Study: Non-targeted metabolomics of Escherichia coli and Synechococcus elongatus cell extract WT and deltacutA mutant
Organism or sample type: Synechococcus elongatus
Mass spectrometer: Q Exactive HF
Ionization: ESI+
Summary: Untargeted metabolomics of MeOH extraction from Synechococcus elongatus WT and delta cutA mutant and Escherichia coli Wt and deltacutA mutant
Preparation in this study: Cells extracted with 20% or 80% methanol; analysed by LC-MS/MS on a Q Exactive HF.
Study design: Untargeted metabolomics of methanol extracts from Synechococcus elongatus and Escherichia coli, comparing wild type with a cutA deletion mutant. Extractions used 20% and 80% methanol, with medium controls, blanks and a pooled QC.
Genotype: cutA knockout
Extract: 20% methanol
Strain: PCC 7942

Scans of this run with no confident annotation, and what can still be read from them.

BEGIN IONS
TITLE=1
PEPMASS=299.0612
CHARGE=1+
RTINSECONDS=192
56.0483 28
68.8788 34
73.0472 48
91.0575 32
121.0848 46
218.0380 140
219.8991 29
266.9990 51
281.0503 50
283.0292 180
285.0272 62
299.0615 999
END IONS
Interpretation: Likely metal adduct ion. This scan alone may not settle the call.

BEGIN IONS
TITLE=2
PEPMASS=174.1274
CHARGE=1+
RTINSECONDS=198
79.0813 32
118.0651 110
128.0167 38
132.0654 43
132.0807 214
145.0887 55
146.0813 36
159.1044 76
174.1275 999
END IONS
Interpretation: Likely 2,2,4-Trimethyl-1,2-dihydroquinoline, CC1=CC(C)(C)Nc2ccccc21 (C12H15N, [M+H]+).
Peaks:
- 118.0651 C8H8N+ loss of C4H8
- 132.0807 C9H10N+ loss of C3H6
- 145.0887 C10H11N+•
- 159.1044 C11H13N+•
- 174.1275 precursor
Candidates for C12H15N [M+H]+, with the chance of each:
- 80% 2,2,4-Trimethyl-1,2-dihydroquinoline, CC1=CC(C)(C)Nc2ccccc21
- 20% something else

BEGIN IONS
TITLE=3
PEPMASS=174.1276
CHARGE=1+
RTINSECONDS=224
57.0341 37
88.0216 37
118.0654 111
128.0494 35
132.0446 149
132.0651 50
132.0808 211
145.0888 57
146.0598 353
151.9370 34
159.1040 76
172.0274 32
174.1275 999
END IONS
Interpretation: C12H16N+; most likely C12H15N as [M+H]+. No structure assigned.

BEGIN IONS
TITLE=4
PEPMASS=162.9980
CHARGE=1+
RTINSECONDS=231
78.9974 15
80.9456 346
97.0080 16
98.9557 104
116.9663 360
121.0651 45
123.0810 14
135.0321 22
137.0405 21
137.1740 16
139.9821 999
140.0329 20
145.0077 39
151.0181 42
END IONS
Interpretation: Likely inorganic or metal-containing ion.

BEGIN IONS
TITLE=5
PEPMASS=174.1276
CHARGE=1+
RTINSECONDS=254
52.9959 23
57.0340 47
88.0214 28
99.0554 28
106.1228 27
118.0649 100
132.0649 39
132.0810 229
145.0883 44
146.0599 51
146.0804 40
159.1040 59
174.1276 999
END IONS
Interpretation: Likely 2,2,4-Trimethyl-1,2-dihydroquinoline, CC1=CC(C)(C)Nc2ccccc21 (C12H15N, [M+H]+). This scan alone may not settle the call.
Peaks:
- 118.0649 C8H8N+ loss of C4H8
- 132.0810 C9H10N+ loss of C3H6
- 145.0883 C10H11N+•
- 159.1040 C11H13N+•
- 174.1276 precursor
Candidates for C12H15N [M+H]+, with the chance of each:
- 76% 2,2,4-Trimethyl-1,2-dihydroquinoline, CC1=CC(C)(C)Nc2ccccc21
- 24% something else

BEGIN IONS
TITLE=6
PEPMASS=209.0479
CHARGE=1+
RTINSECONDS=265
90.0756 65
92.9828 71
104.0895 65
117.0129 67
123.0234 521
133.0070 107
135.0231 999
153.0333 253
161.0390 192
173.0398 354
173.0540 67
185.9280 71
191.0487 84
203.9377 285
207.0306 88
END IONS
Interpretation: Reads as calcium adduct ion (CaC9H13O3+).

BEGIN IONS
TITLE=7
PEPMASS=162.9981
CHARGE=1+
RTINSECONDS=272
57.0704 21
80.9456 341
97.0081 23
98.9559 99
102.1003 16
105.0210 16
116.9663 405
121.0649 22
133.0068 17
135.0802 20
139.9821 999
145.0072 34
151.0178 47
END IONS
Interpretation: Likely inorganic or metal-containing ion.

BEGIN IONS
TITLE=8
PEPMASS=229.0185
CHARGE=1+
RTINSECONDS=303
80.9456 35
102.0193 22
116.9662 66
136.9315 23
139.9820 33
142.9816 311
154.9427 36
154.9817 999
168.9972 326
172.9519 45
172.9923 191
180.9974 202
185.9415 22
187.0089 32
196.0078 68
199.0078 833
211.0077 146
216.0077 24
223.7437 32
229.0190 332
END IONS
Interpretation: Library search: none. No confident formula. Mass differences fit H2O to 211.0077, CH2O to 199.0078, C2H4O2 to 168.9972.
